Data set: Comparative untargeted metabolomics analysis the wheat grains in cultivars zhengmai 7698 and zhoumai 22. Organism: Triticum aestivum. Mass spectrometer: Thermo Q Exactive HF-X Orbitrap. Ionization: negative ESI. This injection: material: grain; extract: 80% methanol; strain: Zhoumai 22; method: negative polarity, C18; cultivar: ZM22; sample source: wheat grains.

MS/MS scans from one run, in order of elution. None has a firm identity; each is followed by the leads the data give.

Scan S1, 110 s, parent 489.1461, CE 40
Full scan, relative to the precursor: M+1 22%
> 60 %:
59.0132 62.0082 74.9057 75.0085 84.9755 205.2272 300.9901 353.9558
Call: Ion formula probably C17H29O16-. This ion alone may not settle the call.

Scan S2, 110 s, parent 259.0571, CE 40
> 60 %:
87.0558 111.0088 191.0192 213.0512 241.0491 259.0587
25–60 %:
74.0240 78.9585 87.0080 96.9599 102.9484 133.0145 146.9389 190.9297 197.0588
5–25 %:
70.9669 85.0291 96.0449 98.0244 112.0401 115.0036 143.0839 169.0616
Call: Mass differences fit CH2O2 to 213.0512. The spectrum may be mixed.

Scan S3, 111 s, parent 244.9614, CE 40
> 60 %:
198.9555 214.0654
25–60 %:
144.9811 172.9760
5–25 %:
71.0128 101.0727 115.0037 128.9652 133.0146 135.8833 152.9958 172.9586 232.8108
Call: Reads as inorganic or metal-containing ion. Estimated probability 0.80. The spectrum may be mixed.

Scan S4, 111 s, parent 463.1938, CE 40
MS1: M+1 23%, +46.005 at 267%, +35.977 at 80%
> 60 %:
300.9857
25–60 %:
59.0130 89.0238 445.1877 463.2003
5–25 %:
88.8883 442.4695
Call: No annotation.

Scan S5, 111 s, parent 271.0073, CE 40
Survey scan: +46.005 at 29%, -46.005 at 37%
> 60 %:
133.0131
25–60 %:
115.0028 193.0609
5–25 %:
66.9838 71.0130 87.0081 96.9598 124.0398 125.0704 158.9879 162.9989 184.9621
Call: No annotation.

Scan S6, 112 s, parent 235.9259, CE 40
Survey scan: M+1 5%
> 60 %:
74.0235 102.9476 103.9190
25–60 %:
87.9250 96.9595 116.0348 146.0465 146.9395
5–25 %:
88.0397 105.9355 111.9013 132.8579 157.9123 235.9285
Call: Reads as inorganic or metal-containing ion. This scan alone may not settle the call. Estimated probability 0.78.

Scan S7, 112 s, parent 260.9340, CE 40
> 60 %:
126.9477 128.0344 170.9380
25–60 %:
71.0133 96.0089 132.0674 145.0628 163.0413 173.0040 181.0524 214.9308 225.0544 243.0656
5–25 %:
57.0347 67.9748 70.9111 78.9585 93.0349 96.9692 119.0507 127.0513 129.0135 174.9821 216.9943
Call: Unassigned. The spectrum may be mixed.

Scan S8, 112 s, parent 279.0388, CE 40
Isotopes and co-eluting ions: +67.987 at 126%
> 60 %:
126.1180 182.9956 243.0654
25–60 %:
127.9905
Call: Ion formula probably C9H12ClN2O6-.

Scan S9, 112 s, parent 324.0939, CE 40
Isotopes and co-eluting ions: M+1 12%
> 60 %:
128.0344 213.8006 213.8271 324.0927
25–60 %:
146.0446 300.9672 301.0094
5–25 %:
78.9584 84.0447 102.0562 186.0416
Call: Ion formula probably C11H18NO10-.

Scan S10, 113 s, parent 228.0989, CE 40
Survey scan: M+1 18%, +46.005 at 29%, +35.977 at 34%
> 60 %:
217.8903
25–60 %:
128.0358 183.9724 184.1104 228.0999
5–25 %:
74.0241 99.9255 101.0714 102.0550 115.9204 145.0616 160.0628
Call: Composition C9H14N3O4-; not identified further. This scan alone may not settle the call.

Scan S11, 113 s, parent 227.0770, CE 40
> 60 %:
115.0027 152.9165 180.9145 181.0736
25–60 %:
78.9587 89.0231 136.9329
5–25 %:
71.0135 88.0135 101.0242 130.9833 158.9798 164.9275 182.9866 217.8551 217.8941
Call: Composition C7H15O8-; not identified further. Much of the strong signal is not assigned to this ion. The spectrum may be mixed.

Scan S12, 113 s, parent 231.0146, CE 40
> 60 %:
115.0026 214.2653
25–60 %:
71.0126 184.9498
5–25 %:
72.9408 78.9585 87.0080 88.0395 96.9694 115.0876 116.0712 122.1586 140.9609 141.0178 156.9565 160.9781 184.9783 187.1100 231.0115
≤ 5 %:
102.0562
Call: The ion at 115.0026 would be the monomer if this is a proton-bound dimer. The spectrum may be mixed.

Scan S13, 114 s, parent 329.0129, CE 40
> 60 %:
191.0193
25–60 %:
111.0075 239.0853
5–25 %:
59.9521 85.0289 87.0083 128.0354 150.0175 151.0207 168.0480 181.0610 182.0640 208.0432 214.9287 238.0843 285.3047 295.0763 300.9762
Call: No confident match or formula. The spectrum may be mixed.

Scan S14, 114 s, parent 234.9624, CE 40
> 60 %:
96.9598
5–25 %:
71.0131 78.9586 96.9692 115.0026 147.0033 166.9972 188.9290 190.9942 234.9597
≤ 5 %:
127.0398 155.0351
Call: No confident match or formula. The spectrum may be mixed.

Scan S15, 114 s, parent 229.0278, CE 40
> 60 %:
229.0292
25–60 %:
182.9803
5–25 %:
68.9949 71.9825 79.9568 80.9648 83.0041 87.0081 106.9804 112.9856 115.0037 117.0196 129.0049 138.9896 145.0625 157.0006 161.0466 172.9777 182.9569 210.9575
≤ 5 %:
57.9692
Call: Likely magnesium adduct ion: MgC12H10OCl-. Estimated probability 0.51. The spectrum may be mixed.
